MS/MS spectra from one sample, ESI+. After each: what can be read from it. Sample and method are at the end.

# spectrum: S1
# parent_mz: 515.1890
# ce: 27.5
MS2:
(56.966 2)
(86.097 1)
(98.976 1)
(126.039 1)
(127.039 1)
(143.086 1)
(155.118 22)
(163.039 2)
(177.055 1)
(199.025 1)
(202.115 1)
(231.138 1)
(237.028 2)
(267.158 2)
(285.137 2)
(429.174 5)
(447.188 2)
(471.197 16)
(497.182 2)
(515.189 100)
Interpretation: Small ions: 155.118 C8H15N2O+, 127.039 C6H7O3+.

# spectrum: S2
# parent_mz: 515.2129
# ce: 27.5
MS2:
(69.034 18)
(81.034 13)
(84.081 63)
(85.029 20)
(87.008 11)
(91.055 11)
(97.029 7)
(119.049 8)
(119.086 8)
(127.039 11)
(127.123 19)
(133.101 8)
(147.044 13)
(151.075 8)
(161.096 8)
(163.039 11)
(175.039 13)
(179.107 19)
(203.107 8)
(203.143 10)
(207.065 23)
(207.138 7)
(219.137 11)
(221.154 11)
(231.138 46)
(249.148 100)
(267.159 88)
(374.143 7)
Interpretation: Small ions: 133.101 C10H13+, 127.123 C7H15N2+, 127.039 C6H7O3+, 119.086 C9H11+, 97.029 C5H5O2+, 91.055 C7H7+, 87.008 C3H3O3+, 85.029 C4H5O2+, 84.081 C5H10N+. Tentative formulas, best first: C21H37N2NaO9P+, score 0.08.

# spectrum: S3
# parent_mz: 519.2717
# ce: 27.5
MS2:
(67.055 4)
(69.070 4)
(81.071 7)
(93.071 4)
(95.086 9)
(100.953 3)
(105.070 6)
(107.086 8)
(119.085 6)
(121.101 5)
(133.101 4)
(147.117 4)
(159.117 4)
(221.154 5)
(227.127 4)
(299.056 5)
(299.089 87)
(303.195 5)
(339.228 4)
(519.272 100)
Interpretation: Best ion formula, uncertain: C30H40NaO6+.
Fragment ions: 67.055 = C5H7+ | 69.070 = C5H9+ | 81.071 = C6H9+ | 93.071 = C7H9+ | 95.086 = C7H11+ | 105.070 = C8H9+ | 107.086 = C8H11+ | 119.085 = C9H11+ | 121.101 = C9H13+ | 133.101 = C10H13+ | 147.117 = C11H15+ | 159.117 = C12H15+ | 221.154 = C14H21O2+ | 299.056 = C16H11O6+ | 299.089 = C15H16NaO5+ | 519.272 = C30H40NaO6+ (precursor)

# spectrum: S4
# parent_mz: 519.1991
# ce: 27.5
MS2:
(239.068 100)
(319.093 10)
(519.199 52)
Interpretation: Best ion formula, uncertain: C28H32NaO8+.
Fragment ions: 239.068 = C13H12NaO3+ | 519.199 = C28H32NaO8+ (precursor)

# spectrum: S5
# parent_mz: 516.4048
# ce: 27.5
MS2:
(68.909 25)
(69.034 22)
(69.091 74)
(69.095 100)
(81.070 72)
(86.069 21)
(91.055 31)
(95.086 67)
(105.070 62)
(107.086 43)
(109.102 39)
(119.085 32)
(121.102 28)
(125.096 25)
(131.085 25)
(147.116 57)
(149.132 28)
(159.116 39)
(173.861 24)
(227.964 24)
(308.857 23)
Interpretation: Best ion formula, uncertain: C32H54NO4+.
Fragment ions: 69.034 = C4H5O+ | 81.070 = C6H9+ | 91.055 = C7H7+ | 95.086 = C7H11+ | 105.070 = C8H9+ | 107.086 = C8H11+ | 109.102 = C8H13+ | 119.085 = C9H11+ | 121.102 = C9H13+ | 125.096 = C8H13O+ | 131.085 = C10H11+ | 147.116 = C11H15+ | 149.132 = C11H17+ | 159.116 = C12H15+

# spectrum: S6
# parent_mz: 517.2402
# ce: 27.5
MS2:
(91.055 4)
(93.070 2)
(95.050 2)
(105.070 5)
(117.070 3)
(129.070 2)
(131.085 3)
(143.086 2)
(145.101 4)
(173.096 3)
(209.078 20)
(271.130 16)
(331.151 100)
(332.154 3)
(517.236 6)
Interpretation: Best ion formula, uncertain: C26H38NaO9+.
Fragment ions: 91.055 = C7H7+ | 105.070 = C8H9+ | 209.078 = C9H14NaO4+ | 271.130 = C15H20NaO3+ | 331.151 = C17H24NaO5+ | 517.236 = C26H38NaO9+ (precursor)

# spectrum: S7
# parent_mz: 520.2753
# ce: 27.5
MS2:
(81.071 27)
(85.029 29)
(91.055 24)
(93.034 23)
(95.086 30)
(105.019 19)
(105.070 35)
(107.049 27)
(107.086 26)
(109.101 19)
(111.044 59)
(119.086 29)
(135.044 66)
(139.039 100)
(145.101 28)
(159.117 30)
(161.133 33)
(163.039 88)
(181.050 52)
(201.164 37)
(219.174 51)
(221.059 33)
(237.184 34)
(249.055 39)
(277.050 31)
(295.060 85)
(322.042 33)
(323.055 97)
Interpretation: Likely formula C24H38O11 ([M+NH4]+, ion C24H42NO11+).
Fragment ions: 81.071 = C6H9+ | 85.029 = C4H5O2+ | 91.055 = C7H7+ | 93.034 = C6H5O+ | 95.086 = C7H11+ | 105.019 = C3H5O4+ | 105.070 = C8H9+ | 107.049 = C7H7O+ | 107.086 = C8H11+ | 109.101 = C8H13+ | 111.044 = C6H7O2+ | 119.086 = C9H11+ | 135.044 = C8H7O2+ | 139.039 = C7H7O3+ | 145.101 = C11H13+ | 159.117 = C12H15+ | 161.133 = C12H17+ | 163.039 = C9H7O3+ | 181.050 = C9H9O4+ | 201.164 = C15H21+ | 219.174 = C15H23O+ | 221.059 = C15H9O2+ | 237.184 = C15H25O2+ | 249.055 = C16H9O3+ | 277.050 = C17H9O4+

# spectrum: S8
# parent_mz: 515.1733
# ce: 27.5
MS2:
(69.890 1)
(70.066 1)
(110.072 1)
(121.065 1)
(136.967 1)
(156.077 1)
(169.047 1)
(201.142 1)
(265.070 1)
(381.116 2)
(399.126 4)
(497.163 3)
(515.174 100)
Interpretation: Neutral losses: H2O to 497.163. Small ions: 156.077 C6H10N3O2+, 121.065 C8H9O+, 70.066 C4H8N+.

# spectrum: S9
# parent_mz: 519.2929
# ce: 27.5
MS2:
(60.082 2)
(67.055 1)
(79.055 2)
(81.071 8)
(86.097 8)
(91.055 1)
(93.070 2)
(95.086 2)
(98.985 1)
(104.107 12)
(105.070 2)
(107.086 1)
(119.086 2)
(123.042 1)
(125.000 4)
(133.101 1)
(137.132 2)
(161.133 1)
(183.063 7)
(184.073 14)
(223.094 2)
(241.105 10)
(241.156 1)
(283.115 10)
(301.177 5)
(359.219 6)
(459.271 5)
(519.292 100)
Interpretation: Small ions: 161.133 C12H17+, 137.132 C10H17+, 133.101 C10H13+, 119.086 C9H11+, 107.086 C8H11+, 105.070 C8H9+, 104.107 C5H14NO+, 95.086 C7H11+, 93.070 C7H9+, 91.055 C7H7+, 86.097 C5H12N+, 79.055 C6H7+.

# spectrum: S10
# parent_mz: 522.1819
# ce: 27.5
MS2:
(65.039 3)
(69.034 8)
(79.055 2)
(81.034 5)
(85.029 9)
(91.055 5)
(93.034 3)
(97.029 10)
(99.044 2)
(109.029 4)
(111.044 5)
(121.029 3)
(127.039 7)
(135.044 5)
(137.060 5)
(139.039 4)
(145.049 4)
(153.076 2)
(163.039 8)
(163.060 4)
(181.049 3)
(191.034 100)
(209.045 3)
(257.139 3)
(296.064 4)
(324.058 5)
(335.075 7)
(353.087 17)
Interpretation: Best ion formula, uncertain: C21H32NO14+.
Fragment ions: 69.034 = C4H5O+ | 81.034 = C5H5O+ | 85.029 = C4H5O2+ | 91.055 = C7H7+ | 97.029 = C5H5O2+ | 111.044 = C6H7O2+ | 127.039 = C6H7O3+ | 135.044 = C8H7O2+ | 137.060 = C8H9O2+ | 145.049 = C6H9O4+ | 163.039 = C9H7O3+ | 163.060 = C6H11O5+ | 191.034 = C10H7O4+

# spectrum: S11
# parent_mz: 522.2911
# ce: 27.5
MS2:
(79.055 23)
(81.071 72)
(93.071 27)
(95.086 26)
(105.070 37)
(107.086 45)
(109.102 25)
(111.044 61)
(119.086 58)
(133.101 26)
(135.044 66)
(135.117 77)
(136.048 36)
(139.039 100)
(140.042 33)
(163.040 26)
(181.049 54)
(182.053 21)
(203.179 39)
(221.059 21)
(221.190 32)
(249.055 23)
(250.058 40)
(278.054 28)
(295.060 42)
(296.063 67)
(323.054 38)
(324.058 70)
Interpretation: Small ions: 139.039 C7H7O3+, 135.117 C10H15+, 133.101 C10H13+, 119.086 C9H11+, 111.044 C6H7O2+, 109.102 C8H13+, 107.086 C8H11+, 105.070 C8H9+, 95.086 C7H11+.

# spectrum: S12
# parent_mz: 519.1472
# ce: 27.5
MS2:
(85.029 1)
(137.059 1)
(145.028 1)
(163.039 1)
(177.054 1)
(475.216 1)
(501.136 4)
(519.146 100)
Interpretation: Best ion formula, uncertain: C23H28NaO12+.

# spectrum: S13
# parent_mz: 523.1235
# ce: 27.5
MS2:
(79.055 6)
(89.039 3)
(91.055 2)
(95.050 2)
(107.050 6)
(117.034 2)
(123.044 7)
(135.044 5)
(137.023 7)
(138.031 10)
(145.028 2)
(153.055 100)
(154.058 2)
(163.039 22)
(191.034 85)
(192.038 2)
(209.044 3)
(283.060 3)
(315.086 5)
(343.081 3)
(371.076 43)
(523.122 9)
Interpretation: Likely formula C27H22O11 ([M+H]+, ion C27H23O11+).
Fragment ions: 79.055 = C6H7+ | 107.050 = C7H7O+ | 123.044 = C7H7O2+ | 135.044 = C8H7O2+ | 137.023 = C7H5O3+ | 138.031 = C7H6O3+• | 153.055 = C8H9O3+ | 163.039 = C9H7O3+ | 191.034 = C10H7O4+ | 371.076 = C19H15O8+ | 523.122 = C27H23O11+ (precursor)

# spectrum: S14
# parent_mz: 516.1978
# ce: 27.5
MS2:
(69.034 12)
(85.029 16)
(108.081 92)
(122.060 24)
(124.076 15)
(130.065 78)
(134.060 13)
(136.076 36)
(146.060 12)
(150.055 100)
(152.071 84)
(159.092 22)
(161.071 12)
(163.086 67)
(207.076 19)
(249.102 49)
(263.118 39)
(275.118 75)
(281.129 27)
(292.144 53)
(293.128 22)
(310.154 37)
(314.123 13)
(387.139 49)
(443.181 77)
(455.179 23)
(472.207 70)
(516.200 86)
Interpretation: Likely formula C25H29N3O9 ([M+H]+, ion C25H30N3O9+).
Fragment ions: 69.034 = C4H5O+ | 85.029 = C4H5O2+ | 108.081 = C7H10N+ | 122.060 = C7H8NO+ | 124.076 = C7H10NO+ | 130.065 = C9H8N+ | 134.060 = C8H8NO+ | 136.076 = C8H10NO+ | 146.060 = C9H8NO+ | 150.055 = C8H8NO2+ | 152.071 = C8H10NO2+ | 159.092 = C10H11N2+ | 161.071 = C9H9N2O+ | 163.086 = C9H11N2O+ | 207.076 = C10H11N2O3+ | 249.102 = C16H13N2O+ | 263.118 = C17H15N2O+ | 275.118 = C18H15N2O+ | 281.129 = C17H17N2O2+ | 292.144 = C18H18N3O+ | 293.128 = C18H17N2O2+ | 443.181 = C23H27N2O7+ loss of C2H3NO2 | 472.207 = C24H30N3O7+ loss of CO2 | 516.200 = C25H30N3O9+ (precursor)
Candidates for C25H29N3O9 [M+H]+, with the chance of each: 0.21 Cc1ncc(COC2OC(CO)C(O)C(O)C2O)c(C2NC(C(=O)O)Cc3c2[nH]c2ccccc32)c1O (in silico) | 0.79 other

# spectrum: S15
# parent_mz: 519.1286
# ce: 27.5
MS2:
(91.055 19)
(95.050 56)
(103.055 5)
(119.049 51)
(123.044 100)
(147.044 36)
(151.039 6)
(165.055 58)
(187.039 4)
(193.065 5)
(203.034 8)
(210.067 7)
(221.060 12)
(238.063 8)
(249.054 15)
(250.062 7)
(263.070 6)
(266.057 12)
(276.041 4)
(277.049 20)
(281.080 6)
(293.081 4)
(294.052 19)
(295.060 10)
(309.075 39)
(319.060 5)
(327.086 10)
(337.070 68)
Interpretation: Best ion formula, uncertain: C28H23O10+.
Fragment ions: 91.055 = C7H7+ | 95.050 = C6H7O+ | 103.055 = C8H7+ | 119.049 = C8H7O+ | 123.044 = C7H7O2+ | 147.044 = C9H7O2+ | 151.039 = C8H7O3+ | 165.055 = C9H9O3+ | 187.039 = C11H7O3+ | 193.065 = C14H9O+ | 203.034 = C11H7O4+ | 221.060 = C15H9O2+ | 249.054 = C16H9O3+ | 263.070 = C17H11O3+ | 266.057 = C16H10O4+• | 277.049 = C17H9O4+ | 281.080 = C17H13O4+ | 293.081 = C18H13O4+ | 294.052 = C17H10O5+• | 295.060 = C17H11O5+ | 309.075 = C18H13O5+ | 319.060 = C19H11O5+ | 327.086 = C18H15O6+ | 337.070 = C19H13O6+

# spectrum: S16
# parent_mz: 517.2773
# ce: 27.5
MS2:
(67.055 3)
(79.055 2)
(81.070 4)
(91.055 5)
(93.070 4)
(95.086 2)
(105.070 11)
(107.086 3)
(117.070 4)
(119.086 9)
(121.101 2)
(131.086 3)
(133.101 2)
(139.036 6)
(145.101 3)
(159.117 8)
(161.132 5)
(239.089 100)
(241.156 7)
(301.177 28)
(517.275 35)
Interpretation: Best ion formula, uncertain: C27H42NaO8+.
Fragment ions: 81.070 = C6H9+ | 91.055 = C7H7+ | 105.070 = C8H9+ | 119.086 = C9H11+ | 139.036 = C5H8NaO3+ | 159.117 = C12H15+ | 161.132 = C12H17+ | 239.089 = C10H16NaO5+ | 241.156 = C15H22NaO+ | 301.177 = C17H26NaO3+ | 517.275 = C27H42NaO8+ (precursor)

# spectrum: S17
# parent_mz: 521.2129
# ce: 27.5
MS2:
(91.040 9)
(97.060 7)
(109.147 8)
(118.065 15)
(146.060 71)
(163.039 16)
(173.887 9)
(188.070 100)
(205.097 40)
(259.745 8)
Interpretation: Small ions: 146.060 C9H8NO+, 118.065 C8H8N+, 91.040 C3H7O3+.

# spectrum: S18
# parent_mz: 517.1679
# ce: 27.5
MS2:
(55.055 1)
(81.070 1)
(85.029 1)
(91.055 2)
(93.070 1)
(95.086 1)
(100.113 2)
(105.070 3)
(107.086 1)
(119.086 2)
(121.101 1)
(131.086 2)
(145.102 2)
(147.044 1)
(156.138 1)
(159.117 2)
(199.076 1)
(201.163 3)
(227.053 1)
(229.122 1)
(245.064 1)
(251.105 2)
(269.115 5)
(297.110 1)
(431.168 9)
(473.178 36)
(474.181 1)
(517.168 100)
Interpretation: Neutral losses: CO2 to 473.178, C3H2O3 to 431.168. Small ions: 145.102 C11H13+, 105.070 C8H9+, 100.113 C6H14N+. Tentative formulas, best first: C24H30NaO11+, score 0.21.

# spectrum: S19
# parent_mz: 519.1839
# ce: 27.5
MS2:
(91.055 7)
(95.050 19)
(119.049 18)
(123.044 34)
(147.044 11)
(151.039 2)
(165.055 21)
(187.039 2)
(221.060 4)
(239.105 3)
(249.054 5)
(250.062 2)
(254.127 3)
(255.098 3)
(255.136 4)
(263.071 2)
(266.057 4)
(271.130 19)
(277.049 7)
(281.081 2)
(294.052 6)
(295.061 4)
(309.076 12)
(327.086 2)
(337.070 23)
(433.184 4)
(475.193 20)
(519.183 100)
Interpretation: Best ion formula, uncertain: C24H32NaO11+.
Fragment ions: 91.055 = C7H7+ | 95.050 = C6H7O+ | 119.049 = C8H7O+ | 123.044 = C7H7O2+ | 147.044 = C9H7O2+ | 151.039 = C8H7O3+ | 165.055 = C9H9O3+ | 187.039 = C11H7O3+ | 221.060 = C15H9O2+ | 239.105 = C14H16NaO2+ | 249.054 = C16H9O3+ | 254.127 = C15H19NaO2+• | 255.136 = C15H20NaO2+ | 263.071 = C17H11O3+ | 266.057 = C16H10O4+• | 271.130 = C15H20NaO3+ | 277.049 = C17H9O4+ | 281.081 = C17H13O4+ | 433.184 = C21H30NaO8+ loss of C3H2O3 | 475.193 = C23H32NaO9+ loss of CO2 | 519.183 = C24H32NaO11+ (precursor)
